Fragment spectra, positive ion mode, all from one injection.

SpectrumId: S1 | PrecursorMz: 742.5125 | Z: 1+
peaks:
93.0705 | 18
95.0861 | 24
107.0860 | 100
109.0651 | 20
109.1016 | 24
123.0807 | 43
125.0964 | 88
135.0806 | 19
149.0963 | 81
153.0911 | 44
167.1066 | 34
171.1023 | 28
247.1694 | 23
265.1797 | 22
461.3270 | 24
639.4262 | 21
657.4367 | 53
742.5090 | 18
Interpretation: Tentatively Nigericin, COC1CC(CC2CCC(C)C(C(C)C(=O)O)O2)OC2(OC(C)(C3CCC(C)(C4OC(C5OC(O)(CO)C(C)CC5C)CC4C)O3)CC2C)C1C (C40H68O11, [M+NH4]+). Retention time: 931 s.
Structure candidates for C40H68O11 [M+NH4]+, most likely first: Nigericin, COC1CC(CC2CCC(C)C(C(C)C(=O)O)O2)OC2(OC(C)(C3CCC(C)(C4OC(C5OC(O)(CO)C(C)CC5C)CC4C)O3)CC2C)C1C (0.52); Abierixin, COC1CC(CC(O)CCC(C)C=C(C)C(=O)O)OC2(OC(C)(C3CCC(C)(C4OC(C5OC(O)(CO)C(C)CC5C)CC4C)O3)CC2C)C1C (0.12); CC1CC(C)C(O)(CO)OC1C1CC(C)C(C2(C)CCC(C3(C)CC(C)C4(OC(CC5CCC(C)C(C(C)C(=O)O)O5)CC(CO)C4C)O3)O2)O1 (0.04); none of these (0.32)
Assigned peaks: 93.0705: C7H9+; 95.0861: C7H11+; 107.0860: C8H11+; 109.0651: C7H9O+; 109.1016: C8H13+; 123.0807: C8H11O+; 125.0964: C8H13O+; 135.0806: C9H11O+; 149.0963: C10H13O+; 153.0911: C9H13O2+; 167.1066: C10H15O2+; 171.1023: C9H15O3+; 247.1694: C16H23O2+; 265.1797: C16H25O3+; 461.3270: C28H45O5+; 639.4262: C39H59O7+; 657.4367: C39H61O8+; 742.5090: precursor

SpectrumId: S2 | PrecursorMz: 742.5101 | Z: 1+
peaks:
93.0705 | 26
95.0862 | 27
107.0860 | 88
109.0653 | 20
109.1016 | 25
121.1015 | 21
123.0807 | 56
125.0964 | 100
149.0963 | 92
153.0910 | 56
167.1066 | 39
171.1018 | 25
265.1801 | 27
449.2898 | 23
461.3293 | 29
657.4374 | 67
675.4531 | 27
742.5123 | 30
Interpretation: Tentatively Nigericin, COC1CC(CC2CCC(C)C(C(C)C(=O)O)O2)OC2(OC(C)(C3CCC(C)(C4OC(C5OC(O)(CO)C(C)CC5C)CC4C)O3)CC2C)C1C (C40H68O11, [M+NH4]+). Retention time: 932 s.
Structure candidates for C40H68O11 [M+NH4]+, most likely first: Nigericin, COC1CC(CC2CCC(C)C(C(C)C(=O)O)O2)OC2(OC(C)(C3CCC(C)(C4OC(C5OC(O)(CO)C(C)CC5C)CC4C)O3)CC2C)C1C (0.53); Abierixin, COC1CC(CC(O)CCC(C)C=C(C)C(=O)O)OC2(OC(C)(C3CCC(C)(C4OC(C5OC(O)(CO)C(C)CC5C)CC4C)O3)CC2C)C1C (0.12); CC1CC(C)C(O)(CO)OC1C1CC(C)C(C2(C)CCC(C3(C)CC(C)C4(OC(CC5CCC(C)C(C(C)C(=O)O)O5)CC(CO)C4C)O3)O2)O1 (0.04); none of these (0.31)
Assigned peaks: 93.0705: C7H9+; 95.0862: C7H11+; 107.0860: C8H11+; 109.0653: C7H9O+; 109.1016: C8H13+; 121.1015: C9H13+; 123.0807: C8H11O+; 125.0964: C8H13O+; 149.0963: C10H13O+; 153.0910: C9H13O2+; 167.1066: C10H15O2+; 171.1018: C9H15O3+; 265.1801: C16H25O3+; 449.2898: C26H41O6+; 657.4374: C39H61O8+; 742.5123: precursor

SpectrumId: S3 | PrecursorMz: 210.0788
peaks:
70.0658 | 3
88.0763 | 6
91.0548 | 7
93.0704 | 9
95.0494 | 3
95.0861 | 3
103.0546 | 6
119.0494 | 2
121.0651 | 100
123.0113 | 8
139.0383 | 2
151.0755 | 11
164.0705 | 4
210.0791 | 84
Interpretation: Best ion formula, uncertain: C7H16NO4S+. A better scan would help confirm this. Much of the strong signal is not assigned to this ion. Retention time: 957 s.

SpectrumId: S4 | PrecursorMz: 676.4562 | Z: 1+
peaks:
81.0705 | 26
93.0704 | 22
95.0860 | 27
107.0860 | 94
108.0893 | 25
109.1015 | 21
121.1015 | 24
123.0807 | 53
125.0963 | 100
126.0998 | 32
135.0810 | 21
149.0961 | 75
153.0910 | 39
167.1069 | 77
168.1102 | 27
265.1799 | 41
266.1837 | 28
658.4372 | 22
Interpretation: Formula candidates: C42H62NO6+, score 0.25. By mass alone: 149.0961 C10H13O+, 135.0810 C9H11O+, 125.0963 C8H13O+, 123.0807 C8H11O+, 121.1015 C9H13+, 109.1015 C8H13+, 107.0860 C8H11+, 95.0860 C7H11+, 93.0704 C7H9+, 81.0705 C6H9+. Retention time: 926 s.

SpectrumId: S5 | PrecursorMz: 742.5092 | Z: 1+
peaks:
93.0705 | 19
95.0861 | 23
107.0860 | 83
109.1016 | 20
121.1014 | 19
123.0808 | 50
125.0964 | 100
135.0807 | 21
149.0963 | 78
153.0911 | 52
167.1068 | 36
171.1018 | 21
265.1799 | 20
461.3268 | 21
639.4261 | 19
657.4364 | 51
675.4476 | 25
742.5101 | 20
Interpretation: Tentatively Nigericin, COC1CC(CC2CCC(C)C(C(C)C(=O)O)O2)OC2(OC(C)(C3CCC(C)(C4OC(C5OC(O)(CO)C(C)CC5C)CC4C)O3)CC2C)C1C (C40H68O11, [M+NH4]+). Retention time: 916 s.
Structure candidates for C40H68O11 [M+NH4]+, most likely first: Nigericin, COC1CC(CC2CCC(C)C(C(C)C(=O)O)O2)OC2(OC(C)(C3CCC(C)(C4OC(C5OC(O)(CO)C(C)CC5C)CC4C)O3)CC2C)C1C (0.53); Abierixin, COC1CC(CC(O)CCC(C)C=C(C)C(=O)O)OC2(OC(C)(C3CCC(C)(C4OC(C5OC(O)(CO)C(C)CC5C)CC4C)O3)CC2C)C1C (0.12); CC1CC(C)C(O)(CO)OC1C1CC(C)C(C2(C)CCC(C3(C)CC(C)C4(OC(CC5CCC(C)C(C(C)C(=O)O)O5)CC(CO)C4C)O3)O2)O1 (0.04); none of these (0.31)
Assigned peaks: 93.0705: C7H9+; 95.0861: C7H11+; 107.0860: C8H11+; 109.1016: C8H13+; 121.1014: C9H13+; 123.0808: C8H11O+; 125.0964: C8H13O+; 135.0807: C9H11O+; 149.0963: C10H13O+; 153.0911: C9H13O2+; 167.1068: C10H15O2+; 171.1018: C9H15O3+; 265.1799: C16H25O3+; 461.3268: C28H45O5+; 639.4261: C39H59O7+; 657.4364: C39H61O8+; 675.4476: C39H63O9+; 742.5101: precursor

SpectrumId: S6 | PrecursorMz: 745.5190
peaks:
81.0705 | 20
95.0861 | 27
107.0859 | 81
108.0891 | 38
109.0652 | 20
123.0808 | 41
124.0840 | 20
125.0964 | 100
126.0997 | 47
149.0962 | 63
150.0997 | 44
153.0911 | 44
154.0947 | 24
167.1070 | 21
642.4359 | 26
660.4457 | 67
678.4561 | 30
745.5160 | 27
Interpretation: By mass alone: 149.0962 C10H13O+, 125.0964 C8H13O+, 123.0808 C8H11O+, 109.0652 C7H9O+, 107.0859 C8H11+, 95.0861 C7H11+, 81.0705 C6H9+. Retention time: 920 s.

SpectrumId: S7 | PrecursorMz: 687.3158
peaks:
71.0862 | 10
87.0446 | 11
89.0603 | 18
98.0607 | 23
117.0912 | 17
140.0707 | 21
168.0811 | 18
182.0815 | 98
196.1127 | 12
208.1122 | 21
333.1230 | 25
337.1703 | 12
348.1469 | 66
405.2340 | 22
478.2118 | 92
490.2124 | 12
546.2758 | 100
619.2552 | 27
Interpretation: Losses from the precursor: C5H8 to 619.2552. By mass alone: 140.0707 C7H10NO2+, 117.0912 C6H13O2+, 98.0607 C5H8NO+, 89.0603 C4H9O2+, 87.0446 C4H7O2+, 71.0862 C5H11+. Retention time: 917 s.

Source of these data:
Instrument: Q Exactive
Sample metadata: run type: blank
Dataset: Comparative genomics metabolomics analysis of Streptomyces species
